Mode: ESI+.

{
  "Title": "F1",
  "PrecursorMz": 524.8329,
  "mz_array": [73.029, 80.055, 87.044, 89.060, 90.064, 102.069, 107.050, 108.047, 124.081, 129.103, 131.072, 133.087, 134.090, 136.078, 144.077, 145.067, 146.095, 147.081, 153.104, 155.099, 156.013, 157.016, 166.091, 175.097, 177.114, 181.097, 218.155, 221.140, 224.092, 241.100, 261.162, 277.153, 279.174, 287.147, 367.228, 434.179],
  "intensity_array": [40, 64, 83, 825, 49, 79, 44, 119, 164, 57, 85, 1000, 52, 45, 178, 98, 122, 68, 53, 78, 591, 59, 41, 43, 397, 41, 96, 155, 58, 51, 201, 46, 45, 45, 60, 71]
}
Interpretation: By mass alone: 129.103 C6H13N2O+, 89.060 C4H9O2+, 87.044 C4H7O2+. No confident formula. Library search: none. RT = 4.0 min

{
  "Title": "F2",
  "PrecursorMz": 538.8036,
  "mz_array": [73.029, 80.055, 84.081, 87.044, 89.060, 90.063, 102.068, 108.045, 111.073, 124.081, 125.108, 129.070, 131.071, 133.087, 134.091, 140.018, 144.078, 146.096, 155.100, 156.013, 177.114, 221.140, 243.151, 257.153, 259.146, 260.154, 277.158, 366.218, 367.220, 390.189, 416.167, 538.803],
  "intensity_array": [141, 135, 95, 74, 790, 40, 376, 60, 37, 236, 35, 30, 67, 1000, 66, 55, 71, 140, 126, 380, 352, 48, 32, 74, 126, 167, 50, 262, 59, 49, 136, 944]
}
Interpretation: By mass alone: 89.060 C4H9O2+, 84.081 C5H10N+, 73.029 C3H5O2+. No confident formula. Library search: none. RT = 4.0 min

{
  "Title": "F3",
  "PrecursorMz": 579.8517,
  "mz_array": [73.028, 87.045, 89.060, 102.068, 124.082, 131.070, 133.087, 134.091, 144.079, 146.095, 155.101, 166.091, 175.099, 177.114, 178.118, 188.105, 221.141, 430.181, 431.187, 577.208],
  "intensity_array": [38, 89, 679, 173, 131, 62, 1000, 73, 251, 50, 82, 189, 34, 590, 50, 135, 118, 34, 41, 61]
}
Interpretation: By mass alone: 89.060 C4H9O2+, 87.045 C4H7O2+. No confident formula. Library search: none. RT = 4.1 min

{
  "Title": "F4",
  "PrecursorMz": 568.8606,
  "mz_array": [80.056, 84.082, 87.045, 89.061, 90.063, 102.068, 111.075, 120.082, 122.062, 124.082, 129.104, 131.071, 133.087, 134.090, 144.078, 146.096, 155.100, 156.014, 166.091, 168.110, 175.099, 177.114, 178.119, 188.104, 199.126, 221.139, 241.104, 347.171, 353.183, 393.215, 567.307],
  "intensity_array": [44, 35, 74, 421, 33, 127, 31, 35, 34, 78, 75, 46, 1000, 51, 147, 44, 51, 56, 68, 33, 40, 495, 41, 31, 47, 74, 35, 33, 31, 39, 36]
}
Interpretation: By mass alone: 89.061 C4H9O2+, 87.045 C4H7O2+. No confident formula. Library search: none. RT = 4.1 min

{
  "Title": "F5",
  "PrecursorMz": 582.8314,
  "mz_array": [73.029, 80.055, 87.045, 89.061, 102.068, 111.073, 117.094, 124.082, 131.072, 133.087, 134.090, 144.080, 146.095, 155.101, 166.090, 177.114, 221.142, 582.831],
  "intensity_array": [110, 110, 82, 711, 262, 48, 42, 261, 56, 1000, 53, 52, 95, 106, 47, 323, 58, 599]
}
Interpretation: By mass alone: 89.061 C4H9O2+, 87.045 C4H7O2+, 73.029 C3H5O2+. No confident formula. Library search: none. RT = 4.1 min

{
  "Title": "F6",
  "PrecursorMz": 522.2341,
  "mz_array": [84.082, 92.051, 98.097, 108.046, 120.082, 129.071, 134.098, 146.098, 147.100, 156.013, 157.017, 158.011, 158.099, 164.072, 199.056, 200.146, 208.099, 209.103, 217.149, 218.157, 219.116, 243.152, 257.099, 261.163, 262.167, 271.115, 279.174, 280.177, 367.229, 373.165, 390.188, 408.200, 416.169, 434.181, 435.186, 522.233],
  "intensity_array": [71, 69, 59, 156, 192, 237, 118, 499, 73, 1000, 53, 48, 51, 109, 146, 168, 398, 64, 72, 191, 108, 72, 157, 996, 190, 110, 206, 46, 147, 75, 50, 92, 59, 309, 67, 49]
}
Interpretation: By mass alone: 98.097 C6H12N+, 84.082 C5H10N+. No confident formula. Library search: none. RT = 4.3 min

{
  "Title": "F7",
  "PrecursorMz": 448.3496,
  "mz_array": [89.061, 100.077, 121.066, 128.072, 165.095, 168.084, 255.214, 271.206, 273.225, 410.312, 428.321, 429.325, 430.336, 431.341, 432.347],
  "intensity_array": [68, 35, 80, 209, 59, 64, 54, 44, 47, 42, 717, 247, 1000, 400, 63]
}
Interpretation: Neutral losses: H2O to 430.336. By mass alone: 89.061 C4H9O2+. No confident formula. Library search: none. RT = 4.3 min

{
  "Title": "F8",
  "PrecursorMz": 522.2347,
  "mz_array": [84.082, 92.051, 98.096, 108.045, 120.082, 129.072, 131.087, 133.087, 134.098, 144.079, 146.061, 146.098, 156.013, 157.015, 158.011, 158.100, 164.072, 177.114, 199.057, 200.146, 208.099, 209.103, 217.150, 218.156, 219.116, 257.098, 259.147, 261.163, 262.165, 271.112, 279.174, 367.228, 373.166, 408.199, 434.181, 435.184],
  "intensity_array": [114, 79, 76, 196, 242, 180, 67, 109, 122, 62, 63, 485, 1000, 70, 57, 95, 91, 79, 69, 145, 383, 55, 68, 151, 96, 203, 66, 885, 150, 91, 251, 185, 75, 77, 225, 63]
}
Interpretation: By mass alone: 98.096 C6H12N+, 84.082 C5H10N+. Ranked ion formulas (unconfirmed): C23H40NO10S+ (100% of fragment height). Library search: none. RT = 4.3 min

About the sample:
Organism: Homo sapiens
Acquired on: maXis
Preparation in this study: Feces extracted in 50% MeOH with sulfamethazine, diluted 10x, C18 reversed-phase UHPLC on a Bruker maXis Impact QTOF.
Sample: material: feces; extract: 50% methanol; method: C18 RP-UHPLC, Bruker maXis Impact; treatment: with buffer; clinical group: HIV infection with opioid and methamphetamine addiction
Dataset: SEED - HNRC MIBI HIV fecal samples 04042019
Tags: CMI, SEED, HIV, fecal, Human
